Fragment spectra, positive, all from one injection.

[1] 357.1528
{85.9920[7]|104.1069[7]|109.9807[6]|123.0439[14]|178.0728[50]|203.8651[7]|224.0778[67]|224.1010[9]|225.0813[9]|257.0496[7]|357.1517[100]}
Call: By mass alone: 123.0439 C7H7O2+, 104.1069 C5H14NO+. Eluted at 0.7 min.

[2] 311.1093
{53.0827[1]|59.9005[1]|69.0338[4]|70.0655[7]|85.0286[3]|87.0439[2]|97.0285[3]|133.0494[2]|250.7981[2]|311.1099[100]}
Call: By mass alone: 133.0494 C5H9O4+, 97.0285 C5H5O2+, 87.0439 C4H7O2+, 85.0286 C4H5O2+, 70.0655 C4H8N+, 69.0338 C4H5O+. Eluted at 0.7 min.

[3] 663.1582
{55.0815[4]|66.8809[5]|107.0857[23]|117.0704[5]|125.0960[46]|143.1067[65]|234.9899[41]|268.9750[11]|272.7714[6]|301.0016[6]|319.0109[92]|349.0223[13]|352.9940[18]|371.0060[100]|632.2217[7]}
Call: By mass alone: 143.1067 C8H15O2+, 125.0960 C8H13O+, 107.0857 C8H11+. Eluted at 0.9 min.

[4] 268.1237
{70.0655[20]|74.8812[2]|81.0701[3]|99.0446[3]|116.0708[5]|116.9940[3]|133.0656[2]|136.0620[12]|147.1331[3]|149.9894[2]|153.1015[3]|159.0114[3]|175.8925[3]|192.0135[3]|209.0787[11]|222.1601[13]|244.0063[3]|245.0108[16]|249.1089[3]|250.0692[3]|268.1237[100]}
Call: By mass alone: 136.0620 C5H6N5+, 70.0655 C4H8N+. Eluted at 1.1 min.

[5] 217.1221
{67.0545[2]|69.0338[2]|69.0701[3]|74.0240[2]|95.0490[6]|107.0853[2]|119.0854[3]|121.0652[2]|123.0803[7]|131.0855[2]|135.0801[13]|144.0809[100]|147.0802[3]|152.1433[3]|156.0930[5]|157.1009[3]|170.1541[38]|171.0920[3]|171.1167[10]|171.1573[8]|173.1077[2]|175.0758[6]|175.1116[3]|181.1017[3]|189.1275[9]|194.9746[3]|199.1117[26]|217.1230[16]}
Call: The ion is C14H17O2+. Some main peaks are unassigned, so the spectrum may be mixed. Eluted at 1.6 min.

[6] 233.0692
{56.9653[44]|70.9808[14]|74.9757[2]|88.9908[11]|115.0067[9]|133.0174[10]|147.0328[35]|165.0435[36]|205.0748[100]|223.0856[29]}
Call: Probably not a sample metabolite as such: calcium adduct ion, CaC8H17O5+. Eluted at 1.6 min.

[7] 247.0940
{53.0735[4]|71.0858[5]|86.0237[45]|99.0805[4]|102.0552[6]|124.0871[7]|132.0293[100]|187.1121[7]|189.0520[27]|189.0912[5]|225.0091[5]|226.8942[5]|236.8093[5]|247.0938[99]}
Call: Ion formula probably C12H16NaO4+. This ion alone may not settle the call. Some main peaks are unassigned, so the spectrum may be mixed. Eluted at 1.8 min.

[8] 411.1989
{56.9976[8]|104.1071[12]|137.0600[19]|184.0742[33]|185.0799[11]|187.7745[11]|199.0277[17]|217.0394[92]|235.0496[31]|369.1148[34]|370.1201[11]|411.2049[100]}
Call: By mass alone: 137.0600 C8H9O2+, 104.1071 C5H14NO+, 56.9976 C2HO2+. Eluted at 1.9 min.

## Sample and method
Instrument: Q Exactive
Method: C18 RP-UHPLC Q Exactive positive
Run type: blank
Data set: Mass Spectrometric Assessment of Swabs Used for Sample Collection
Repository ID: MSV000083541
